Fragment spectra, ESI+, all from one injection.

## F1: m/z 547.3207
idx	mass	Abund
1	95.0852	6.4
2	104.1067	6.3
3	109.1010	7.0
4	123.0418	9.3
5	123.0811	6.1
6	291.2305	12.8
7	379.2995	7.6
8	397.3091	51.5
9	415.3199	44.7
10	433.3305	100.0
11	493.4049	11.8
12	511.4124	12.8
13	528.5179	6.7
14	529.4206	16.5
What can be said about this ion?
By mass alone: 109.1010 C8H13+, 104.1067 C5H14NO+, 95.0852 C7H11+. RT = 512 s

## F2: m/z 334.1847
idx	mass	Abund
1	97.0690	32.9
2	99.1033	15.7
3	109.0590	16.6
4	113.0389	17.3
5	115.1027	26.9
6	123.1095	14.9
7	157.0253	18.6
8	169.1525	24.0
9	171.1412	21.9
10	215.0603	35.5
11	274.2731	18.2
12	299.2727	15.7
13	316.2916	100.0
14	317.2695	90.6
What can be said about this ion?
Ion formula C15H28NO7+; adduct and structure open. This scan alone may not settle the call. RT = 474 s

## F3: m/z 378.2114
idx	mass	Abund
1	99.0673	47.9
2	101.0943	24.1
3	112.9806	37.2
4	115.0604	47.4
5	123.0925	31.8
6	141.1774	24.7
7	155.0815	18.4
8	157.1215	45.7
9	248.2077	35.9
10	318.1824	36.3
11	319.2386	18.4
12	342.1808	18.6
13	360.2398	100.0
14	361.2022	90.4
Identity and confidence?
By mass alone: 155.0815 C7H11N2O2+. RT = 496 s

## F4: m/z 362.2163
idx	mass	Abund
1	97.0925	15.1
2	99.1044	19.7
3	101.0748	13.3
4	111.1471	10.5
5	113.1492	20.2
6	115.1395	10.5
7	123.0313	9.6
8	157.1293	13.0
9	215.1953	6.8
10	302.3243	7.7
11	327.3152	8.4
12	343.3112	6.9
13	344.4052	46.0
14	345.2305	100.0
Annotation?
Ion formula C17H32NO7+; adduct and structure open. This scan alone may not settle the call. RT = 443 s

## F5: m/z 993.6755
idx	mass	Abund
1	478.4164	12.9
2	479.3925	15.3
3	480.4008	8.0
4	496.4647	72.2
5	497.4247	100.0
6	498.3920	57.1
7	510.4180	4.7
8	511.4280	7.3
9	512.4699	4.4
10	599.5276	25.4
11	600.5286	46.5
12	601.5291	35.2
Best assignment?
Ion formula probably C48H101N2O14P2+. What was isolated is the M+2 isotope of that ion. RT = 455 s

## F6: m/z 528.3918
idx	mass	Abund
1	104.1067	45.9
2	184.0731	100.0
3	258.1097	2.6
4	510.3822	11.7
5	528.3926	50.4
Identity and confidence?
Precursor loses H2O to 510.3822. By mass alone: 104.1067 C5H14NO+. RT = 465 s

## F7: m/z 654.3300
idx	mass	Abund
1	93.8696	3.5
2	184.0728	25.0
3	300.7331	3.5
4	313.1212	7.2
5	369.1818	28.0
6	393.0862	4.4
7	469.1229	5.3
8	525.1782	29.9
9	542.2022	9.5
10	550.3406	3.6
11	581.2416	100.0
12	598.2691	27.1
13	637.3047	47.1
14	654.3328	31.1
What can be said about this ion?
Precursor loses NH3 to 637.3047, C4H8 to 598.2691. Fragment formulas: 637.3047 C33H51O8P2+, 581.2416 C29H43O8P2+, 525.1782 C25H35O8P2+. Ion formula probably C33H54NO8P2+. RT = 475 s

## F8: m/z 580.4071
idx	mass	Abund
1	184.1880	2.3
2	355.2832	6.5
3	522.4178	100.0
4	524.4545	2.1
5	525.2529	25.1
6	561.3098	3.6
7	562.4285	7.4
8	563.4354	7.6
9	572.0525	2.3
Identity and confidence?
Ion formula probably C28H59N3O7P+. This scan alone may not settle the call. RT = 471 s

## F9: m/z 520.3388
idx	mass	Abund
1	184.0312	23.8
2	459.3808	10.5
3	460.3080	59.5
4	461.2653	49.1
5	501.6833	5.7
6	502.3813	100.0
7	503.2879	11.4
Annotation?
Precursor loses C3H9N to 461.2653. Ion formula probably C26H51NO7P+. This scan alone may not settle the call. Much of the strong signal is not assigned to this ion. RT = 436 s

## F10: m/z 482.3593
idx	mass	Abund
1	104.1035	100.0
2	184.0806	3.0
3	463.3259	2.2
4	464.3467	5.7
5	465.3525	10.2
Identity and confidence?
Ion formula probably C24H53NO6P+. Much of the strong signal is not assigned to this ion. RT = 495 s

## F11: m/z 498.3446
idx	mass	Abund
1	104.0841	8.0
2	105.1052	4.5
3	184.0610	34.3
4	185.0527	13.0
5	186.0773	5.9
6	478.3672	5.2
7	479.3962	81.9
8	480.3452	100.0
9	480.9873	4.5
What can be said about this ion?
Ion formula probably C24H51NO7P+. What was isolated is the M+2 isotope of that ion. RT = 463 s

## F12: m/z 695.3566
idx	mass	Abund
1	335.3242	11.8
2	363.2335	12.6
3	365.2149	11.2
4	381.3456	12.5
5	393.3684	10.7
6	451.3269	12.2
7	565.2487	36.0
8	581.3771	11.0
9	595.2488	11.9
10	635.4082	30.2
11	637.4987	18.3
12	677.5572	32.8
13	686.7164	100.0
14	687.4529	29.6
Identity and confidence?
Ion formula probably C35H57N2O8P2+. Another ion of the same compound would help confirm this. RT = 476 s

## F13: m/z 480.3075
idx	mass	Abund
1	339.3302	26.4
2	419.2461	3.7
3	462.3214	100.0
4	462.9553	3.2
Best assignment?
Ion formula C23H47NO7P+; adduct and structure open. This scan alone may not settle the call. Much of the strong signal is not assigned to this ion. RT = 482 s

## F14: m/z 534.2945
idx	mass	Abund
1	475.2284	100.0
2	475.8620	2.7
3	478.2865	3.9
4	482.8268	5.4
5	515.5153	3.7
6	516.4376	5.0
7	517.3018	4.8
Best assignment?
Ion formula C24H50KNO7P+; adduct and structure open. This scan alone may not settle the call. Much of the strong signal is not assigned to this ion. RT = 460 s

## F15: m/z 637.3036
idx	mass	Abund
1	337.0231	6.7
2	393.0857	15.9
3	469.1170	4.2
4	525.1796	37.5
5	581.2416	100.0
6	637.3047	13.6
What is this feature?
Precursor loses C4H8 to 581.2416. Ion formula probably C33H51O8P2+. Another ion of the same compound would help confirm this. RT = 475 s

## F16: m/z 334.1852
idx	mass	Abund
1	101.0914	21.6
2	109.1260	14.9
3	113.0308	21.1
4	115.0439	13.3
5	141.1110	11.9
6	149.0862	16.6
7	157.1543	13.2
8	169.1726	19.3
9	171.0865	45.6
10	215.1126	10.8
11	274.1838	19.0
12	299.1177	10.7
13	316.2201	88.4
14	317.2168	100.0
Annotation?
Ion formula C15H28NO7+; adduct and structure open. This scan alone may not settle the call. RT = 447 s

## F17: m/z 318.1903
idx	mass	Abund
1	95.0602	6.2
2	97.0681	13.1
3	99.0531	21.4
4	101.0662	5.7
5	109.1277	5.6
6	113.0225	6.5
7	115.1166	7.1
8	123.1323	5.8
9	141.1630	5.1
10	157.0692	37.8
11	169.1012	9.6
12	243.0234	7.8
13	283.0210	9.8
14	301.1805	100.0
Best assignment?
Ion formula probably C15H28NO6+. This scan alone may not settle the call. Much of the strong signal is not assigned to this ion. RT = 509 s

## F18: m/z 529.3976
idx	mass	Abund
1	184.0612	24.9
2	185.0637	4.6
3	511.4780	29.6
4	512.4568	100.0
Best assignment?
Ion formula probably C32H53N2O4+. This scan alone may not settle the call. Much of the strong signal is not assigned to this ion. RT = 472 s

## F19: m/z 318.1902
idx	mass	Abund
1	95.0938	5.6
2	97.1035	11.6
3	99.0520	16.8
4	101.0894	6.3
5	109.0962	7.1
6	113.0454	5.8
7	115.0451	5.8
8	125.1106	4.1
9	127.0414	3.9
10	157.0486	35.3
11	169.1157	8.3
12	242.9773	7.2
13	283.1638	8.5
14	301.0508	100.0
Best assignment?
Ion formula C15H28NO6+; adduct and structure open. This scan alone may not settle the call. RT = 444 s

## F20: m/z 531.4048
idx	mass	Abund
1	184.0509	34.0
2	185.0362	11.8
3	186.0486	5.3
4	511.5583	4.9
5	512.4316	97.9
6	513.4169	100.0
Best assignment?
Ion formula probably C33H55O5+. This scan alone may not settle the call. Much of the strong signal is not assigned to this ion. RT = 465 s

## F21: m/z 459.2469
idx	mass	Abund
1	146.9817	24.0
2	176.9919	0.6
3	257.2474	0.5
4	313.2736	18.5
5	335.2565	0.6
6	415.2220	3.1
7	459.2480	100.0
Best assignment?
Assigned ions: 313.2736 C19H37O3+, 146.9817 C2H5NaO4P+. Tentatively C=COP(=O)(O)OCC(O)COC(=O)CCCCCCCCCCCCCCC or a related isomer (C21H41O7P, [M+Na]+). RT = 456 s.
Structure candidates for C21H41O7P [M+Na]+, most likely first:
0.25 C=COP(=O)(O)OCC(O)COC(=O)CCCCCCCCCCCCCCC
0.10 CCCCCCCCCCCCCCCC(=O)OCC(O)COP1(=O)OCCO1 (in silico)
0.65 other

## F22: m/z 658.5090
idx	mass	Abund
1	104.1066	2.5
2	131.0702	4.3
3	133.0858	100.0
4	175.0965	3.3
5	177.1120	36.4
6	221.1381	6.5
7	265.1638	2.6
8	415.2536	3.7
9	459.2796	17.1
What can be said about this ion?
Assigned ions: 177.1120 C8H17O4+, 133.0858 C6H13O3+. Likely formula C33H68O11 ([M+NH4]+, ion C33H72NO11+). RT = 447 s.
Structure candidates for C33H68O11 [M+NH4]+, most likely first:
0.13 CCCCCCCCCCCC(C)OCCOCCOCCOCCOCCOCCOCCOCCOCCOCCO
0.11 C13-Alcohol-10-ethoxylate, CCCCCCCCCCCCCOCCOCCOCCOCCOCCOCCOCCOCCOCCOCCO
0.76 other

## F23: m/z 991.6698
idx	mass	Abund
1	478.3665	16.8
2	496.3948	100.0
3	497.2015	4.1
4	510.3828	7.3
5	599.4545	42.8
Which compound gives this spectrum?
Ion formula C48H101N2O14P2+; adduct and structure open. This scan alone may not settle the call. RT = 453 s

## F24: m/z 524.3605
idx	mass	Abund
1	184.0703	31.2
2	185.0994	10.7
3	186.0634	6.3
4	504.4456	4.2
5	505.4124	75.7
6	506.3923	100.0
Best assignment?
Ion formula C26H53NO7P+; adduct and structure open. What was isolated is the M+2 isotope of that ion. RT = 467 s

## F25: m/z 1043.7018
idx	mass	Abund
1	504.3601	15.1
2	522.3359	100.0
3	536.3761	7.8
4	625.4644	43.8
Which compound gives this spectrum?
Ion formula C52H105N2O14P2+; adduct and structure open. This scan alone may not settle the call. Much of the strong signal is not assigned to this ion. RT = 470 s

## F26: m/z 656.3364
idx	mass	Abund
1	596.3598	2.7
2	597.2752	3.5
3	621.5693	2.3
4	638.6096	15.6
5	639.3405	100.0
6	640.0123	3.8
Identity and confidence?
Ion formula probably C33H54NO8P2+. What was isolated is the M+2 isotope of that ion. RT = 484 s

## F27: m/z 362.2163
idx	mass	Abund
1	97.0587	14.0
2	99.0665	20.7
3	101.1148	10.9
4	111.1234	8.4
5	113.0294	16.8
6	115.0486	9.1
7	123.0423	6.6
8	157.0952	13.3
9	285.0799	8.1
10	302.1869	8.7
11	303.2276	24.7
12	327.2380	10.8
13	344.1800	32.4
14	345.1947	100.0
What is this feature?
Ion formula C17H32NO7+; adduct and structure open. This scan alone may not settle the call. RT = 512 s

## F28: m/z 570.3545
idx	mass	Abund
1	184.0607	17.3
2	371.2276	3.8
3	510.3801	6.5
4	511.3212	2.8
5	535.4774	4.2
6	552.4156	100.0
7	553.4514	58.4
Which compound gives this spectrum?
Ion formula C30H53NO7P+; adduct and structure open. This scan alone may not settle the call. Much of the strong signal is not assigned to this ion. RT = 442 s

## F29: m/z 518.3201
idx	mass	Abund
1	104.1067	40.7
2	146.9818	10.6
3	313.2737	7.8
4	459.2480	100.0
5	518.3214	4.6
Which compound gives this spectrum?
Precursor loses C3H9N to 459.2480. Peaks explained: 459.2480 C21H41NaO7P+, 313.2737 C19H37O3+, 146.9818 C2H5NaO4P+, 104.1067 C5H14NO+. Probably LPC 16:0, C24H50NO7P, as [M+Na]+. RT = 453 s

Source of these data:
MS platform: LTQ Velos ETD
Method: LC-MS/MS lipidomics positive mode
Run type: pooled QC
Dataset: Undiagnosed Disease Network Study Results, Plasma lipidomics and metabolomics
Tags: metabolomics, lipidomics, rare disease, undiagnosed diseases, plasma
